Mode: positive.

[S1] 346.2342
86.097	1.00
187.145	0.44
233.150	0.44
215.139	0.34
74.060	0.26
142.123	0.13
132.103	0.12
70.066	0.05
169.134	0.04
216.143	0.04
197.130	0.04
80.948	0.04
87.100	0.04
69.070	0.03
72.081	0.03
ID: Tentatively Thr-Leu-Ile, CCC(C)C(NC(=O)C(CC(C)C)NC(=O)C(N)C(C)O)C(=O)O or a related isomer (C16H31N3O5, [M+H]+). Estimated probability 0.52. RT = 0.2 min.
Chance of each structure for C16H31N3O5 [M+H]+: Thr-Ile-Ile, CCC(C)C(NC(=O)C(NC(=O)C(N)C(C)O)C(C)CC)C(=O)O 13%; Thr-Ile-Leu, CCC(C)C(NC(=O)C(N)C(C)O)C(=O)NC(CC(C)C)C(=O)O 7%; Thr-Leu-Ile, CCC(C)C(NC(=O)C(CC(C)C)NC(=O)C(N)C(C)O)C(=O)O 5%; something else 75%
Peak assignments: 70.066 C4H8N+; 74.060 C3H8NO+; 86.097 C5H12N+; 132.103 C6H14NO2+; 142.123 C8H16NO+; 169.134 C9H17N2O+; 187.145 C9H19N2O2+; 215.139 C10H19N2O3+; 233.150 C10H21N2O4+

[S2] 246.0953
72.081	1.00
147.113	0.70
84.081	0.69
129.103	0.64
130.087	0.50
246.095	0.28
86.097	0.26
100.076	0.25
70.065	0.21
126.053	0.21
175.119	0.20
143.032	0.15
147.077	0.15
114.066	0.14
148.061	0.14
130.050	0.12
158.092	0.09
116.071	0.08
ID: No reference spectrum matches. No formula scored well. By mass alone: 148.061 C5H10NO4+, 130.087 C6H12NO2+, 116.071 C5H10NO2+, 114.066 C4H8N3O+, 100.076 C5H10NO+, 86.097 C5H12N+, 84.081 C5H10N+, 72.081 C4H10N+, 70.065 C4H8N+. Possible markers: 86.097 (leucine or isoleucine immonium), 84.081 (lysine or pipecolate immonium), 70.065 (proline immonium). RT = 0.2 min

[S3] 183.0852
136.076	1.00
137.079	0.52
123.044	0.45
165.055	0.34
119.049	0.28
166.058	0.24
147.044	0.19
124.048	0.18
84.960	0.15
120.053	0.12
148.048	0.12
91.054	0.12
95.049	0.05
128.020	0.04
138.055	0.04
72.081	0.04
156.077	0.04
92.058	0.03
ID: Likely Tyrosine, NC(Cc1ccc(O)cc1)C(=O)O (C9H11NO3, [M+H]+). The selected precursor is its M+1 isotope peak. Estimated probability 0.84. RT = 0.4 min

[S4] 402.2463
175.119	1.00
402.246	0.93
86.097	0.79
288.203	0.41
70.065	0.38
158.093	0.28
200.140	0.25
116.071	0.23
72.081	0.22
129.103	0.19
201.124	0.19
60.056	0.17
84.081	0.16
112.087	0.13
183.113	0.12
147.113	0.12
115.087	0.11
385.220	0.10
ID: Ion C16H32N7O5+, likely [M+H]+ of C16H31N7O5; structure open. Estimated probability 0.99. RT = 0.4 min.
Chance of each structure for C16H31N7O5 [M+H]+: Asn-Leu-Arg, CC(C)CC(NC(=O)C(N)CC(N)=O)C(=O)NC(CCCN=C(N)N)C(=O)O 10%; asparagylisoleucylarginine, CCC(C)C(NC(=O)C(N)CC(N)=O)C(=O)NC(CCCN=C(N)N)C(=O)O 7%; something else 83%
Peak assignments: 70.065 C4H8N+; 72.081 C4H10N+; 84.081 C5H10N+; 86.097 C5H12N+; 112.087 C5H10N3+; 115.087 C5H11N2O+; 116.071 C5H10NO2+; 129.103 C6H13N2O+; 147.113 C6H15N2O2+; 158.093 C6H12N3O2+; 175.119 C6H15N4O2+; 183.113 C9H15N2O2+; 200.140 C9H18N3O2+; 201.124 C9H17N2O3+; 288.203 C12H26N5O3+; 385.220 C16H29N6O5+; 402.246 precursor

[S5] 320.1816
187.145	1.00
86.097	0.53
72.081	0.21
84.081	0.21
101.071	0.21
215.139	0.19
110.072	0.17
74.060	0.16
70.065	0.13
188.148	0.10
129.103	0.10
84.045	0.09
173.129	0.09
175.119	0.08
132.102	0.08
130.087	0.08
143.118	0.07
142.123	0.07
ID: Ion C13H26N3O6+, likely [M+H]+ of C13H25N3O6; structure open. Estimated probability 0.95. RT = 0.5 min.
Chance of each structure for C13H25N3O6 [M+H]+: Thr-Leu-Ser, CC(C)CC(NC(=O)C(N)C(C)O)C(=O)NC(CO)C(=O)O 6%; Thr-Ile-Ser, CCC(C)C(NC(=O)C(N)C(C)O)C(=O)NC(CO)C(=O)O 4%; something else 90%
Peak assignments: 70.065 C4H8N+; 72.081 C4H10N+; 74.060 C3H8NO+; 84.045 C4H6NO+; 84.081 C5H10N+; 86.097 C5H12N+; 101.071 C4H9N2O+; 110.072 C5H8N3+; 129.103 C6H13N2O+; 130.087 C6H12NO2+; 132.102 C6H14NO2+; 142.123 C8H16NO+; 143.118 C7H15N2O+; 173.129 C8H17N2O2+; 187.145 C9H19N2O2+; 215.139 C10H19N2O3+

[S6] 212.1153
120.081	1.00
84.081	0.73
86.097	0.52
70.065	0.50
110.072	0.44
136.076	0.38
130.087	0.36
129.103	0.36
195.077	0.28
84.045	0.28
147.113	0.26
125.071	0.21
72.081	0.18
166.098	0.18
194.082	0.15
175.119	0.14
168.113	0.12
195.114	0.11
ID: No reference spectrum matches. No formula scored well. By mass alone: 168.113 C8H14N3O+, 166.098 C8H12N3O+, 147.113 C6H15N2O2+, 136.076 C8H10NO+, 129.103 C6H13N2O+, 125.071 C6H9N2O+, 120.081 C8H10N+, 110.072 C5H8N3+, 86.097 C5H12N+, 84.081 C5H10N+, 72.081 C4H10N+, 70.065 C4H8N+. Possible markers: 136.076 (tyrosine immonium), 120.081 (phenylalanine immonium), 110.072 (histidine immonium). RT = 0.5 min

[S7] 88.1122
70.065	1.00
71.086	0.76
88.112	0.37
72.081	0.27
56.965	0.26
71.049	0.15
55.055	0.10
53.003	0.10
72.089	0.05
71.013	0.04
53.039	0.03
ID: Best ion formula, uncertain: C5H14N+. Possibly formed in the source. RT = 0.7 min

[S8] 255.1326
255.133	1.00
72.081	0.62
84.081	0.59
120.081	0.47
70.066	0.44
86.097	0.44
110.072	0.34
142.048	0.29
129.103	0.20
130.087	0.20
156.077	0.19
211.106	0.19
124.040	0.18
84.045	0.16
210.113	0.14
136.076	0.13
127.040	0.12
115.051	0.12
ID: Best ion formula, uncertain: C10H20N2NaO4+. This scan alone may not settle the call. Estimated probability 0.63. RT = 0.8 min.
Peak assignments: 70.066 C4H8N+; 72.081 C4H10N+; 84.045 C4H6NO+; 84.081 C5H10N+; 86.097 C5H12N+; 115.051 C4H7N2O2+; 120.081 C8H10N+; 124.040 C6H6NO2+; 127.040 C6H7O3+; 129.103 C6H13N2O+; 130.087 C6H12NO2+; 136.076 C8H10NO+; 142.048 C4H9NNaO3+; 211.106 C8H16N2NaO3+; 255.133 precursor

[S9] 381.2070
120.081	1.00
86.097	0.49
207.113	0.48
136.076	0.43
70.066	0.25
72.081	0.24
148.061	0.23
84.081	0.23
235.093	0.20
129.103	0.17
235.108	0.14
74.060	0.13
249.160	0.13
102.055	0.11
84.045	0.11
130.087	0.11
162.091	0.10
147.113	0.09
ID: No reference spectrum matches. No formula scored well. By mass alone: 148.061 C5H10NO4+, 147.113 C6H15N2O2+, 136.076 C8H10NO+, 130.087 C6H12NO2+, 129.103 C6H13N2O+, 120.081 C8H10N+, 102.055 C4H8NO2+, 86.097 C5H12N+, 84.081 C5H10N+, 84.045 C4H6NO+, 74.060 C3H8NO+, 72.081 C4H10N+, 70.066 C4H8N+. Possible markers: 136.076 (tyrosine immonium), 120.081 (phenylalanine immonium), 86.097 (leucine or isoleucine immonium). RT = 1.1 min

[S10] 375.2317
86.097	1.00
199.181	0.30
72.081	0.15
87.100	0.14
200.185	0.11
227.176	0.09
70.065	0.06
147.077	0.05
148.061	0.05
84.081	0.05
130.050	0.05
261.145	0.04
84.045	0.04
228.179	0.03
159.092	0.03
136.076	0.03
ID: Best ion formula, uncertain: C17H32N3O6+. The selected precursor is its M+1 isotope peak. Estimated probability 0.55. RT = 1.4 min

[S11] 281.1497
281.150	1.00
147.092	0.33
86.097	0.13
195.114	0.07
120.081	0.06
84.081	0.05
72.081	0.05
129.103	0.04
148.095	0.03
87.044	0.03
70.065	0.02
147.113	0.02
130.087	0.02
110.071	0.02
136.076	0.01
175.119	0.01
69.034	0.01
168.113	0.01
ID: Best ion formula, uncertain: C14H21N2O4+. Estimated probability 0.82. RT = 1.6 min.
Peak assignments: 70.065 C4H8N+; 72.081 C4H10N+; 84.081 C5H10N+; 86.097 C5H12N+; 87.044 C4H7O2+; 120.081 C8H10N+; 129.103 C6H13N2O+; 130.087 C6H12NO2+; 147.092 C9H11N2+; 147.113 C6H15N2O2+; 195.114 C10H15N2O2+; 281.150 precursor

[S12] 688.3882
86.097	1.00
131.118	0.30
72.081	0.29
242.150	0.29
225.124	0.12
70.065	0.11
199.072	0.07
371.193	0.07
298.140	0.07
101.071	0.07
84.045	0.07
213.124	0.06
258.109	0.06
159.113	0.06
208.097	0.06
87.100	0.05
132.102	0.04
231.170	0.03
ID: Ion C30H54N7O11+, likely [M+H]+ of C30H53N7O11; structure open. Estimated probability 0.76. RT = 2.2 min.
Peak assignments: 70.065 C4H8N+; 72.081 C4H10N+; 84.045 C4H6NO+; 86.097 C5H12N+; 101.071 C4H9N2O+; 131.118 C6H15N2O+; 159.113 C7H15N2O2+; 199.072 C8H11N2O4+; 208.097 C11H14NO3+; 213.124 C10H17N2O3+; 225.124 C11H17N2O3+; 242.150 C11H20N3O3+; 258.109 C10H16N3O5+; 298.140 C13H20N3O5+

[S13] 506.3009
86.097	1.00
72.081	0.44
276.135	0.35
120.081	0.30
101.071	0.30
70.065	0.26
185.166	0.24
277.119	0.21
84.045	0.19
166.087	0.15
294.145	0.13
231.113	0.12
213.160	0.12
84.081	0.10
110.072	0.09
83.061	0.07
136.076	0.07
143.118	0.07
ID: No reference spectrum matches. No formula scored well. By mass alone: 143.118 C7H15N2O+, 136.076 C8H10NO+, 120.081 C8H10N+, 110.072 C5H8N3+, 101.071 C4H9N2O+, 86.097 C5H12N+, 84.081 C5H10N+, 84.045 C4H6NO+, 83.061 C4H7N2+, 72.081 C4H10N+, 70.065 C4H8N+. Possible markers: 120.081 (phenylalanine immonium), 86.097 (leucine or isoleucine immonium), 84.045 (glutamate or glutamine fragment). RT = 2.5 min

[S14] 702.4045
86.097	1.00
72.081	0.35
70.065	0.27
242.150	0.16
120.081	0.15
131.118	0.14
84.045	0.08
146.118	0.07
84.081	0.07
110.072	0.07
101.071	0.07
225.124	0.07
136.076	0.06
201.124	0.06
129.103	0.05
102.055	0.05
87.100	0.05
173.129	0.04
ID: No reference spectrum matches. Formula candidates: C31H56N7O11+ 0.10. By mass alone: 146.118 C7H16NO2+, 136.076 C8H10NO+, 131.118 C6H15N2O+, 129.103 C6H13N2O+, 120.081 C8H10N+, 110.072 C5H8N3+, 102.055 C4H8NO2+, 101.071 C4H9N2O+, 86.097 C5H12N+, 84.081 C5H10N+, 84.045 C4H6NO+, 72.081 C4H10N+, 70.065 C4H8N+. Possible markers: 86.097 (leucine or isoleucine immonium), 70.065 (proline immonium). RT = 2.7 min

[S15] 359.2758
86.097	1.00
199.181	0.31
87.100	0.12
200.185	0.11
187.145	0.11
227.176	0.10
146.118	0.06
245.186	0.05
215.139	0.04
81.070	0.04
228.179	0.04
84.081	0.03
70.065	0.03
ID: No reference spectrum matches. No formula scored well. By mass alone: 146.118 C7H16NO2+, 86.097 C5H12N+. Possible markers: 86.097 (leucine or isoleucine immonium). RT = 2.7 min

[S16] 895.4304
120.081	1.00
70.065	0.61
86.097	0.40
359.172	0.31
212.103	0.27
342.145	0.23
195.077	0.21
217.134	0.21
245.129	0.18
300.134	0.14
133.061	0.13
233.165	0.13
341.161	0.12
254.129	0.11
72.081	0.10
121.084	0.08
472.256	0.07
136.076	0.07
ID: Ion C42H59N10O12+, likely [M+H]+ of C42H58N10O12; structure open. Estimated probability 0.80. RT = 2.9 min.
Peak assignments: 70.065 C4H8N+; 72.081 C4H10N+; 86.097 C5H12N+; 120.081 C8H10N+; 133.061 C4H9N2O3+; 136.076 C8H10NO+; 195.077 C9H11N2O3+; 212.103 C9H14N3O3+; 217.134 C13H17N2O+; 233.165 C14H21N2O+; 245.129 C14H17N2O2+; 254.129 C15H16N3O+; 300.134 C16H18N3O3+; 342.145 C18H20N3O4+

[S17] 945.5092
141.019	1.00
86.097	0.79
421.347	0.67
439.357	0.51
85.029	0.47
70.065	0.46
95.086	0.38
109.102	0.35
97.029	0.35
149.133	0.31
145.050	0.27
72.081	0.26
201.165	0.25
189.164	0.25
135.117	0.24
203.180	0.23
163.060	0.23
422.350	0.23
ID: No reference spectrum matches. No formula scored well. By mass alone: 163.060 C6H11O5+, 149.133 C11H17+, 145.050 C6H9O4+, 141.019 C6H5O4+, 135.117 C10H15+, 109.102 C8H13+, 97.029 C5H5O2+, 95.086 C7H11+, 86.097 C5H12N+, 85.029 C4H5O2+, 72.081 C4H10N+, 70.065 C4H8N+. Possible markers: 163.060 (hexose oxonium), 86.097 (leucine or isoleucine immonium), 70.065 (proline immonium). RT = 3.2 min

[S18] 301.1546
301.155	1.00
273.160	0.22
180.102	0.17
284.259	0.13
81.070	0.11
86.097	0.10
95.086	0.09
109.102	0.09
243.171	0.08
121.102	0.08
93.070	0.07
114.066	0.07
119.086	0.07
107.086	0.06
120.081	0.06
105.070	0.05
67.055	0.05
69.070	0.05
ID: The ion is C17H21N2O3+. This scan alone may not settle the call. Estimated probability 0.96. RT = 3.5 min.
Peak assignments: 67.055 C5H7+; 69.070 C5H9+; 81.070 C6H9+; 86.097 C5H12N+; 93.070 C7H9+; 95.086 C7H11+; 105.070 C8H9+; 107.086 C8H11+; 109.102 C8H13+; 119.086 C9H11+; 120.081 C8H10N+; 180.102 C10H14NO2+; 273.160 C16H21N2O2+; 301.155 precursor

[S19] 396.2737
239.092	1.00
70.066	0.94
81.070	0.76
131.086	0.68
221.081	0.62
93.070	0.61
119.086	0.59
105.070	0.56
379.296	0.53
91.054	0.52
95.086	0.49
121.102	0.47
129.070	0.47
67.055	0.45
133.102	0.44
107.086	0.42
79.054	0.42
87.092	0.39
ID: Best ion formula, uncertain: C22H38NO5+. Estimated probability 0.66. RT = 4.1 min.
Peak assignments: 67.055 C5H7+; 70.066 C4H8N+; 79.054 C6H7+; 81.070 C6H9+; 91.054 C7H7+; 93.070 C7H9+; 95.086 C7H11+; 105.070 C8H9+; 107.086 C8H11+; 119.086 C9H11+; 129.070 C10H9+; 131.086 C10H11+; 133.102 C10H13+; 239.092 C12H15O5+

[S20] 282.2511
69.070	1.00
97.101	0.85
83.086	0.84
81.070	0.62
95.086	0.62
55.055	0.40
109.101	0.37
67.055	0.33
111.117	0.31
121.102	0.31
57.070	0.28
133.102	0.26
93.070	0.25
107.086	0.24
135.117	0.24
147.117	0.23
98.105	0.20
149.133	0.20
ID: The ion is C18H33O2+. Likely class: Fatty Acyls. The selected precursor is its M+1 isotope peak. Estimated probability 0.92. RT = 4.5 min

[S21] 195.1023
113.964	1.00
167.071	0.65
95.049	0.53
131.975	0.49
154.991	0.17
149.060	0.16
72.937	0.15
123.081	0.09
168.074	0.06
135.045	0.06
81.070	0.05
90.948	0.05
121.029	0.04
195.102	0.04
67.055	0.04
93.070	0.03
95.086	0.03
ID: Best ion formula, uncertain: C11H15O3+. Much of the strong signal is not assigned to this ion. RT = 4.8 min

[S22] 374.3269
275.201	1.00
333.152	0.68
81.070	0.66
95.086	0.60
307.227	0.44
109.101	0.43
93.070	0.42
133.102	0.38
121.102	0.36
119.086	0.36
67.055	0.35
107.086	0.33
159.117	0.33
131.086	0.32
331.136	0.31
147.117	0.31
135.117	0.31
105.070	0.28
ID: Best ion formula, uncertain: C21H44NO4+. Another ion of the same compound would help confirm this. Estimated probability 0.58. RT = 5.2 min.
Peak assignments: 67.055 C5H7+; 81.070 C6H9+; 93.070 C7H9+; 95.086 C7H11+; 105.070 C8H9+; 107.086 C8H11+; 109.101 C8H13+; 119.086 C9H11+; 131.086 C10H11+; 133.102 C10H13+; 135.117 C10H15+; 147.117 C11H15+; 159.117 C12H15+

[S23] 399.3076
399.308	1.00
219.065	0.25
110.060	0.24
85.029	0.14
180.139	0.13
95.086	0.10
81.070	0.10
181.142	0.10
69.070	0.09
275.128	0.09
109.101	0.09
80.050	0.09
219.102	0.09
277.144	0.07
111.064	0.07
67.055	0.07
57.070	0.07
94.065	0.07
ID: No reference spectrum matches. No formula scored well. By mass alone: 110.060 C6H8NO+, 109.101 C8H13+, 95.086 C7H11+, 94.065 C6H8N+, 85.029 C4H5O2+, 81.070 C6H9+, 80.050 C5H6N+, 69.070 C5H9+, 67.055 C5H7+, 57.070 C4H9+. RT = 5.6 min

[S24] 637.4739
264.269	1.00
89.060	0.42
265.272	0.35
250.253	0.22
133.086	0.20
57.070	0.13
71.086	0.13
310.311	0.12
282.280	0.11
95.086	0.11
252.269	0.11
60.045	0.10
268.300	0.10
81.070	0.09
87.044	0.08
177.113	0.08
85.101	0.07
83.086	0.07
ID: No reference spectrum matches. No formula scored well. By mass alone: 133.086 C6H13O3+, 95.086 C7H11+, 89.060 C4H9O2+, 87.044 C4H7O2+, 85.101 C6H13+, 83.086 C6H11+, 81.070 C6H9+, 71.086 C5H11+, 60.045 C2H6NO+, 57.070 C4H9+. Possible markers: 133.086 (polyethylene glycol unit), 89.060 (polyethylene glycol unit). RT = 6.1 min

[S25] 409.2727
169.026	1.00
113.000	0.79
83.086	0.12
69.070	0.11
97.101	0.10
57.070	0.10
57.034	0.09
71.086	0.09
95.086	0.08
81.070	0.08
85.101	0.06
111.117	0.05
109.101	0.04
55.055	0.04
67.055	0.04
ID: Ion C20H42O6P+, likely [M+H]+ of C20H41O6P; structure open. Estimated probability 0.90. RT = 6.6 min.
Chance of each structure for C20H41O6P [M+H]+: CCCCCCCCCCCCCCCC1OCC(COP(=O)(O)OC)O1 (in silico) 19%; something else 81%
Peak assignments: 55.055 C4H7+; 57.034 C3H5O+; 57.070 C4H9+; 69.070 C5H9+; 71.086 C5H11+; 81.070 C6H9+; 83.086 C6H11+; 85.101 C6H13+; 95.086 C7H11+; 97.101 C7H13+; 109.101 C8H13+; 111.117 C8H15+; 113.000 CH6O4P+; 169.026 C4H10O5P+

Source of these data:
Organism or sample type: Mus musculus
Instrument: Q-Exactive
This injection: material: feces
Title: assorted dataset
